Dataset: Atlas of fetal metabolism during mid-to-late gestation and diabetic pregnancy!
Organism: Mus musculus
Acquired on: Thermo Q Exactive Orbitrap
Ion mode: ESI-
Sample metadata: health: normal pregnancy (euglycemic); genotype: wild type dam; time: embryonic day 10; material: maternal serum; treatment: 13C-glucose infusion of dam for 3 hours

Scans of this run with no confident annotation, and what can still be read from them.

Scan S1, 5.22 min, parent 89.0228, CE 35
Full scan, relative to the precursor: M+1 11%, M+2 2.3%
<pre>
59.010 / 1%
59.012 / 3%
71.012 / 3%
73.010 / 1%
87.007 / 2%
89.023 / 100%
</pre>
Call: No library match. No formula scored well. Mass differences fit H2O to 71.012, CH2O to 59.012.

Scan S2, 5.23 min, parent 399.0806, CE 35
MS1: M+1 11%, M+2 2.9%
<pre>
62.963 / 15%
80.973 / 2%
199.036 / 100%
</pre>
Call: Possibly a dimer of the ion at 199.036. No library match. Tentative formulas, best first: C12H20N2O11P- (71% of fragment height); C11H19N4O10S- (71% of fragment height).

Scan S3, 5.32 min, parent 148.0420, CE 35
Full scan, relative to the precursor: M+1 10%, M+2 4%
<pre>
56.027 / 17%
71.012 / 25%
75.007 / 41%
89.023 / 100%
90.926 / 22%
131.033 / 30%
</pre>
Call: Ion formula C5H10NO2S-; adduct and structure open. A better scan would help confirm this. Much of the strong signal is not assigned to this ion.

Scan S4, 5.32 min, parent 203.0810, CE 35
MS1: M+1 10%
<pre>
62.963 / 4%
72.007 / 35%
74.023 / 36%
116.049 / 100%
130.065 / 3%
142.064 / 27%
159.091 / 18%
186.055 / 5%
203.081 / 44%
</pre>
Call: Ion formula probably C11H11N2O2-. The call may need more than this one scan. Much of the strong signal is not assigned to this ion.

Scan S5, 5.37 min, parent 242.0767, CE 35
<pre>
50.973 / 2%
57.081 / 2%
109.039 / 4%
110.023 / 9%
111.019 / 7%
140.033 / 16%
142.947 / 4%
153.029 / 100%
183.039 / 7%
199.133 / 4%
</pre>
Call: Ion formula C9H12N3O5-; adduct and structure open. Much of the strong signal is not assigned to this ion.

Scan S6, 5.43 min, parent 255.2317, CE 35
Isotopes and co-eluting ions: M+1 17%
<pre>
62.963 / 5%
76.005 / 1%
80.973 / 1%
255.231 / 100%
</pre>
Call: Ion formula probably C16H31O2-.

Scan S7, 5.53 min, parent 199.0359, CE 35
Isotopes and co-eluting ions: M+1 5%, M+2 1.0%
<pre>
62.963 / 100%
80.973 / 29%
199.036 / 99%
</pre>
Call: Ion formula probably C5H12O6P-. Much of the strong signal is not assigned to this ion.

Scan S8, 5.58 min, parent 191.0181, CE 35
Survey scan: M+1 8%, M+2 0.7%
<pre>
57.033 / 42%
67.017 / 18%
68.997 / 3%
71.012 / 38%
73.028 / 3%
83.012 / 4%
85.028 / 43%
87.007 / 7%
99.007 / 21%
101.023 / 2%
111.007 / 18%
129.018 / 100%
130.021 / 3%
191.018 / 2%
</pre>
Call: Ion formula C6H7O7-; adduct and structure open. Much of the strong signal is not assigned to this ion.

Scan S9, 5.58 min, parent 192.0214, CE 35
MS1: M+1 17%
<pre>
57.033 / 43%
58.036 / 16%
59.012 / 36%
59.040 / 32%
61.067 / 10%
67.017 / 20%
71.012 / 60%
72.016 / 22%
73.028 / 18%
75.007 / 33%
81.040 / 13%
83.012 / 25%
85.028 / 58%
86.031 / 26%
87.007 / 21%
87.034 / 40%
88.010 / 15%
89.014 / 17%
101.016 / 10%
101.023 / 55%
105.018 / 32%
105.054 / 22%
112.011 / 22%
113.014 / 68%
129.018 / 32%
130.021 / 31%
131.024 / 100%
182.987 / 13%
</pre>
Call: Ion formula probably C6H7O7-. What was isolated is the M+1 isotope of that ion.

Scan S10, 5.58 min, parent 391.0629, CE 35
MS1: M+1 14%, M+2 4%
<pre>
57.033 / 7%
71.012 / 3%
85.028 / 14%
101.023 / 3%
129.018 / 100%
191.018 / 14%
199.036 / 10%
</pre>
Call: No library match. Tentative formulas, best first: C12H16N4O9P- (96% of fragment height).

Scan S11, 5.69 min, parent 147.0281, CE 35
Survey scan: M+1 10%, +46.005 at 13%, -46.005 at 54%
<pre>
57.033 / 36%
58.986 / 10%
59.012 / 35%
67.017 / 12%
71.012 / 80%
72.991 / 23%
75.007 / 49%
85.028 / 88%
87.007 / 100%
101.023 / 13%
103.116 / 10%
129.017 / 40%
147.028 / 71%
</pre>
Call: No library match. No formula scored well. Mass differences fit H2O to 129.017, CH2O2 to 101.023, C2H4O2 to 87.007.

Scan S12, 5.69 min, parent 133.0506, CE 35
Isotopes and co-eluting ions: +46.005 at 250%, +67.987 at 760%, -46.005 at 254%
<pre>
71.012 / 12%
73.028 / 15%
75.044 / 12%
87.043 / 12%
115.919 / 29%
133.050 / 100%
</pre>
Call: Ion formula C5H9O4-; adduct and structure open.

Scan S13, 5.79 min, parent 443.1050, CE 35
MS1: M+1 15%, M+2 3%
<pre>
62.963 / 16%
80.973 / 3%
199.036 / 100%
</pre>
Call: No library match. Tentative formulas, best first: C14H24N2O12P- (67% of fragment height).

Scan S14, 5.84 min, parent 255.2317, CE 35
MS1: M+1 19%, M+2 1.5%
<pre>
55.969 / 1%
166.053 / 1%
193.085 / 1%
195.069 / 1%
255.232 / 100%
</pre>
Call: Ion formula probably C16H31O2-.

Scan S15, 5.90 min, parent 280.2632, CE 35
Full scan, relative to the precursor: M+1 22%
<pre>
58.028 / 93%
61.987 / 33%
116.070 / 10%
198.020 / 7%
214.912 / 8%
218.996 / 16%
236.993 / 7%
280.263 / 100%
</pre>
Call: Ion formula C18H34NO-; adduct and structure open.

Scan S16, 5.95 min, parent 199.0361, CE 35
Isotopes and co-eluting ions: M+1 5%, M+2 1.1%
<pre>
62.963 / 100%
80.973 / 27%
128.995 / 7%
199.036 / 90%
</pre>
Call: Ion formula probably C5H12O6P-. Much of the strong signal is not assigned to this ion.

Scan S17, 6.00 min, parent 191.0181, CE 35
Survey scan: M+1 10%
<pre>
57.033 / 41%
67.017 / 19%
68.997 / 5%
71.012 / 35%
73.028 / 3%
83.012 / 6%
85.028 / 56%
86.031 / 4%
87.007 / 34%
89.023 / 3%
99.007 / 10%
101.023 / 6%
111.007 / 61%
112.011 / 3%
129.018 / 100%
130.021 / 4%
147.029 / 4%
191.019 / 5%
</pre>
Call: Ion formula C6H7O7-; adduct and structure open. Much of the strong signal is not assigned to this ion.

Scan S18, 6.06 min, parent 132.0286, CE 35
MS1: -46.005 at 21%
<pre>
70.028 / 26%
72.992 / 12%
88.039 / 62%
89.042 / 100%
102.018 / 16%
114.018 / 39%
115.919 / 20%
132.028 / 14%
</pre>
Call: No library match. No formula scored well. Mass differences fit H2O to 114.018, CH2O to 102.018, CO2 to 88.039.

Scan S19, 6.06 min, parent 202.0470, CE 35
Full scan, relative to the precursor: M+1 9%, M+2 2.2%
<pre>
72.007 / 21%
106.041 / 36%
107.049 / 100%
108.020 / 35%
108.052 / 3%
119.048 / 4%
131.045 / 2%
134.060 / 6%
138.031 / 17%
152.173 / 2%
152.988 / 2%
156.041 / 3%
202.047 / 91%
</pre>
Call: Ion formula C9H9NNaO3-; adduct and structure open. Class: Carboxylic acids and derivatives. Another ion of the same compound would help confirm this. (p = 0.93)
